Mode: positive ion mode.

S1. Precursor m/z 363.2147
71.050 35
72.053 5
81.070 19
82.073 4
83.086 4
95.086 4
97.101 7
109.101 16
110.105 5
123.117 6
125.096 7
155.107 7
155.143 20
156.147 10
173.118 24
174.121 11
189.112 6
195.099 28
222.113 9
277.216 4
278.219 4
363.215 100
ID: Best ion formula, uncertain: C19H32NaO5+. tR 633 s.
Peak formulas, by exact mass: 71.050 C4H7O+; 81.070 C6H9+; 83.086 C6H11+; 95.086 C7H11+; 97.101 C7H13+; 109.101 C8H13+; 123.117 C9H15+; 125.096 C8H13O+; 155.107 C9H15O2+; 155.143 C10H19O+; 173.118 C9H17O3+; 189.112 C9H17O4+; 195.099 C9H16NaO3+; 277.216 C18H29O2+ (loss of CH3NaO3); 363.215 precursor

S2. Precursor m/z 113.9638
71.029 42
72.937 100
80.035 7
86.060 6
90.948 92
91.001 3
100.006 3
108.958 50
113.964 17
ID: Reads as iron adduct ion (FeC2H4NO+). tR 660 s.

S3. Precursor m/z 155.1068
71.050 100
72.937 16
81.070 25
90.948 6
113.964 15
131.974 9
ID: Ion C9H15O2+, likely [M+H]+ of C9H14O2; structure open. A better scan would help confirm this. tR 645 s.
Peak formulas, by exact mass: 71.050 C4H7O+ (loss of C5H8O); 81.070 C6H9+ (loss of C3H6O2)

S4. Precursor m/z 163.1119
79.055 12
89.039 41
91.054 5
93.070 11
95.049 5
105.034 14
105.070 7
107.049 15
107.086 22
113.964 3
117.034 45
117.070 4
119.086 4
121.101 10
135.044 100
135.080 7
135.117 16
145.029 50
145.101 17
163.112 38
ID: Composition C11H15O+; not identified further. tR 627 s.

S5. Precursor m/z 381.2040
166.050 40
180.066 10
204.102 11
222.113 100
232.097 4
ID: Best ion formula, uncertain: C22H30NaO4+. A better scan would help confirm this. Some main peaks are unassigned, so the spectrum may be mixed. tR 619 s.

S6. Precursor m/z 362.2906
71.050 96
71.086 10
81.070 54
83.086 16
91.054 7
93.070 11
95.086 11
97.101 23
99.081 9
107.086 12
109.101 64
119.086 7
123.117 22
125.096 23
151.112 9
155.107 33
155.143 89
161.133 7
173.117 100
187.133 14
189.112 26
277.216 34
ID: Tentatively the lipid FA 19:1;O3 (C19H36O5, [M+NH4]+). tR 644 s.
Peak formulas, by exact mass: 71.050 C4H7O+; 71.086 C5H11+; 81.070 C6H9+; 83.086 C6H11+; 91.054 C7H7+; 93.070 C7H9+; 95.086 C7H11+; 97.101 C7H13+; 99.081 C6H11O+; 107.086 C8H11+; 109.101 C8H13+; 119.086 C9H11+; 123.117 C9H15+; 125.096 C8H13O+; 151.112 C10H15O+; 155.107 C9H15O2+; 155.143 C10H19O+; 161.133 C12H17+; 173.117 C9H17O3+; 187.133 C10H19O3+; 189.112 C9H17O4+; 277.216 C18H29O2+ (loss of CH11NO3)

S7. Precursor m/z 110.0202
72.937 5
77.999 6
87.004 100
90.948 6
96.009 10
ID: Reads as magnesium adduct ion (MgC2H4N3O+). tR 658 s.

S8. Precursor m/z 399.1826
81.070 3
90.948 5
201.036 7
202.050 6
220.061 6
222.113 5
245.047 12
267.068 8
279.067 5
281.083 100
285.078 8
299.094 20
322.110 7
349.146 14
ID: Reads as iron adduct ion (FeC16H38NO4Cl+). tR 638 s.

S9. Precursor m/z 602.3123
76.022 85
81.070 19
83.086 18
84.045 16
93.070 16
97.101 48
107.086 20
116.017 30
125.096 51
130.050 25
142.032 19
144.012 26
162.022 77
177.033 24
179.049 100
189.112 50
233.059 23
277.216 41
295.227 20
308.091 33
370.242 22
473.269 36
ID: Ion C28H48N3O9S+, likely [M+H]+ of C28H47N3O9S; structure open. Likely class: Carboxylic acids and derivatives. tR 620 s.
Peak formulas, by exact mass: 76.022 C2H6NS+; 81.070 C6H9+; 83.086 C6H11+; 84.045 C4H6NO+; 93.070 C7H9+; 97.101 C7H13+; 107.086 C8H11+; 116.017 C4H6NOS+; 125.096 C8H13O+; 130.050 C5H8NO3+; 142.032 C6H8NOS+; 144.012 C5H6NO2S+; 162.022 C5H8NO3S+; 189.112 C9H17O4+; 277.216 C18H29O2+; 295.227 C18H31O3+; 370.242 C20H36NO3S+; 473.269 C23H41N2O6S+

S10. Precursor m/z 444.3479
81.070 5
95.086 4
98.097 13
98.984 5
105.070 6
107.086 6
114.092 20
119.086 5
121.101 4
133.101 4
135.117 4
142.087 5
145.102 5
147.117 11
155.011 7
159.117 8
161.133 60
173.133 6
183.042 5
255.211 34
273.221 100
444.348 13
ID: Tentatively CC1CCC2(OC3CC4C5CCC6CC(O)CCC6(C)C5CCC4(C)C3C2C)N(C=O)C1 or a related isomer (C28H45NO3, [M+H]+). Likely class: Steroids and steroid derivatives. tR 613 s.
Peak formulas, by exact mass: 81.070 C6H9+; 95.086 C7H11+; 98.097 C6H12N+; 105.070 C8H9+; 107.086 C8H11+; 114.092 C6H12NO+; 119.086 C9H11+; 121.101 C9H13+; 133.101 C10H13+; 135.117 C10H15+; 142.087 C7H12NO2+; 145.102 C11H13+; 147.117 C11H15+; 159.117 C12H15+; 161.133 C12H17+; 173.133 C13H17+; 255.211 C19H27+; 273.221 C19H29O+; 444.348 precursor
Chance of each structure for C28H45NO3 [M+H]+: CC1CCC2(OC3CC4C5CCC6CC(O)CCC6(C)C5CCC4(C)C3C2C)N(C=O)C1 (30%); CC1CCC2(NC1)OC1CC3C4CCC5CC(OC=O)CCC5(C)C4CCC3(C)C1C2C (in silico) (5%); something else (65%)

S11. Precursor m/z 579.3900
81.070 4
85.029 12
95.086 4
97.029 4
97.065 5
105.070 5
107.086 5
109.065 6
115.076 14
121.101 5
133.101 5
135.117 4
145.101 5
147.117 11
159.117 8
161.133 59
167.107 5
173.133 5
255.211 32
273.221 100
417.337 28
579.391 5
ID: [M+H]+ of C33H54O8; probably Timosaponin a1, CC1CCC2(OC1)OC1CC3C4CCC5CC(OC6OC(CO)C(O)C(O)C6O)CCC5(C)C4CCC3(C)C1C2C or a near isomer. tR 617 s.
Peak formulas, by exact mass: 85.029 C4H5O2+; 97.029 C5H5O2+; 97.065 C6H9O+; 105.070 C8H9+; 107.086 C8H11+; 109.065 C7H9O+; 115.076 C6H11O2+; 121.101 C9H13+; 133.101 C10H13+; 135.117 C10H15+; 145.101 C11H13+; 147.117 C11H15+; 159.117 C12H15+; 161.133 C12H17+; 167.107 C10H15O2+; 173.133 C13H17+; 255.211 C19H27+; 273.221 C19H29O+; 417.337 C27H45O3+; 579.391 precursor
Chance of each structure: Timosaponin a1, CC1CCC2(OC1)OC1CC3C4CCC5CC(OC6OC(CO)C(O)C(O)C6O)CCC5(C)C4CCC3(C)C1C2C as [M+H]+ (6%); Asparagoside B, CC(CCC1(O)OC2CC3C4CCC5CC(O)CCC5(C)C4CCC3(C)C2C1C)COC1OC(CO)C(O)C(O)C1O as [M+H-H2O]+ (4%); CC1CCC2(OC1)OC1CC3C4CCC5CC(OC(O)C(O)=C(O)C(O)CCO)CCC5(C)C4CCC3(C)C1C2C as [M+H]+ (4%); something else (86%)

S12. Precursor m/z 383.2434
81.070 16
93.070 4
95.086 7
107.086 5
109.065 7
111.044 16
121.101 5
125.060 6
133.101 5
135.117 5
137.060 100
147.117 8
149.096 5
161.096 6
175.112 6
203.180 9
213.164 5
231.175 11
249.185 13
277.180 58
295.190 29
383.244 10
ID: Ion C21H35O6+, likely [M+H]+ of C21H34O6; structure open. tR 654 s.
Peak formulas, by exact mass: 81.070 C6H9+; 93.070 C7H9+; 95.086 C7H11+; 107.086 C8H11+; 109.065 C7H9O+; 111.044 C6H7O2+; 121.101 C9H13+; 125.060 C7H9O2+; 133.101 C10H13+; 135.117 C10H15+; 137.060 C8H9O2+; 147.117 C11H15+; 149.096 C10H13O+; 161.096 C11H13O+; 175.112 C12H15O+; 203.180 C15H23+; 231.175 C16H23O+; 249.185 C16H25O2+; 277.180 C17H25O3+; 295.190 C17H27O4+ (loss of C4H8O2); 383.244 precursor

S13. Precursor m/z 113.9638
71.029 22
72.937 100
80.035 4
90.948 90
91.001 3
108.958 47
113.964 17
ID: Reads as iron adduct ion (FeC2H4NO+). tR 622 s.

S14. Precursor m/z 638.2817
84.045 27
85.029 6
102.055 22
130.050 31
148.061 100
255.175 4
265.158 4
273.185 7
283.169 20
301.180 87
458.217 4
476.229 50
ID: Ion C31H44NO13+, likely [M+H]+ of C31H43NO13; structure open. tR 626 s.
Peak formulas, by exact mass: 84.045 C4H6NO+; 85.029 C4H5O2+; 102.055 C4H8NO2+; 130.050 C5H8NO3+; 148.061 C5H10NO4+; 255.175 C18H23O+; 265.158 C19H21O+; 273.185 C18H25O2+; 283.169 C19H23O2+; 301.180 C19H25O3+; 476.229 C25H34NO8+

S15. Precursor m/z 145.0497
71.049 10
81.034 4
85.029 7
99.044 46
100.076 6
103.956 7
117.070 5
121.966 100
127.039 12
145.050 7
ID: Composition C6H9O4+; not identified further. Some main peaks are unassigned, so the spectrum may be mixed. tR 660 s.

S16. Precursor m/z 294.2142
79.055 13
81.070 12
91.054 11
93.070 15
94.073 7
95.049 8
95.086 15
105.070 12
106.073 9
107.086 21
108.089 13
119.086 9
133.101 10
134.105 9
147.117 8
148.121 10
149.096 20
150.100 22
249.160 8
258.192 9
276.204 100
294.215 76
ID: Composition C18H29O3+; not identified further. The selected precursor is its M+1 isotope peak. tR 639 s.

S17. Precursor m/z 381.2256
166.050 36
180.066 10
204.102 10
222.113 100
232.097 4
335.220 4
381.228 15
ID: Best ion formula, uncertain: C19H34NaO6+. This ion alone may not settle the call. Some main peaks are unassigned, so the spectrum may be mixed. tR 623 s.

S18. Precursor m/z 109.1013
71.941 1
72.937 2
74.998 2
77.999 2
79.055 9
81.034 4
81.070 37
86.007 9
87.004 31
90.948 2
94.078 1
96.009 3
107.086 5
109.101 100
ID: Composition C8H13+; not identified further. tR 644 s.

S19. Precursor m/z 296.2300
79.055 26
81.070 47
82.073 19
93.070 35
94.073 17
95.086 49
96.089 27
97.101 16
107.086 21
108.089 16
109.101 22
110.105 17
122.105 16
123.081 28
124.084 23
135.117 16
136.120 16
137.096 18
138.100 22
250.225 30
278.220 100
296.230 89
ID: Composition C18H31O3+; not identified further. The selected precursor is its M+1 isotope peak. tR 616 s.

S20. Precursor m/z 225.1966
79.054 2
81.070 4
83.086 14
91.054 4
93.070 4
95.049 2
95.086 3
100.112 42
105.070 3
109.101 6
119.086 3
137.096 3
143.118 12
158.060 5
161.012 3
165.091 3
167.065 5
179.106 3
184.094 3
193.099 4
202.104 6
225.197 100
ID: Likely Dicyclohexylurea, O=C(NC1CCCCC1)NC1CCCCC1 (C13H24N2O, [M+H]+). A better scan would help confirm this. tR 656 s.
Peak formulas, by exact mass: 79.054 C6H7+; 81.070 C6H9+; 83.086 C6H11+ (*C1CCCCC1); 91.054 C7H7+; 93.070 C7H9+; 95.049 C6H7O+; 95.086 C7H11+; 100.112 C6H14N+ (*NC1CCCCC1); 105.070 C8H9+; 109.101 C8H13+; 119.086 C9H11+; 137.096 C9H13O+ (loss of C4H12N2); 143.118 C7H15N2O+ (*NC(=O)NC1CCCCC1); 225.197 precursor
Chance of each structure for C13H24N2O [M+H]+: Dicyclohexylurea, O=C(NC1CCCCC1)NC1CCCCC1 (74%); something else (26%)

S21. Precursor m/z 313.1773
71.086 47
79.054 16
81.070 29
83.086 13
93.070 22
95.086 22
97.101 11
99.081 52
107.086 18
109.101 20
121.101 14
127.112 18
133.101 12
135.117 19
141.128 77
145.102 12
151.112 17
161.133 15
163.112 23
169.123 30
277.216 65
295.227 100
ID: Best ion formula, uncertain: C18H26NaO3+. This ion alone may not settle the call. tR 625 s.
Peak formulas, by exact mass: 71.086 C5H11+; 79.054 C6H7+; 81.070 C6H9+; 83.086 C6H11+; 93.070 C7H9+; 95.086 C7H11+; 97.101 C7H13+; 99.081 C6H11O+; 107.086 C8H11+; 109.101 C8H13+; 121.101 C9H13+; 127.112 C8H15O+; 133.101 C10H13+; 135.117 C10H15+; 141.128 C9H17O+; 145.102 C11H13+; 151.112 C10H15O+; 161.133 C12H17+; 163.112 C11H15O+; 169.123 C10H17O2+

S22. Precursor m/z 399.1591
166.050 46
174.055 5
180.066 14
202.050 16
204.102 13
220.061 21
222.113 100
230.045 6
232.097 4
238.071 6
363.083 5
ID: Best ion formula, uncertain: C18H27N2O6S+. tR 629 s.
Peak formulas, by exact mass: 166.050 C8H8NO3+; 174.055 C10H8NO2+; 180.066 C9H10NO3+; 202.050 C11H8NO3+; 204.102 C12H14NO2+; 220.061 C11H10NO4+; 222.113 C12H16NO3+; 232.097 C13H14NO3+; 238.071 C11H12NO5+

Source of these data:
Species: Solanum lycopersicum
Mass spectrometer: Q Exactive
Preparation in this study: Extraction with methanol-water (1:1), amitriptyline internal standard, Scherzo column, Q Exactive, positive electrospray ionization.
Run details: method: Scherzo column, positive ESI, Q Exactive; extract: methanol-water (1:1); material: Locular Tissue
Dataset: Tomato Endophyte Positive Mode
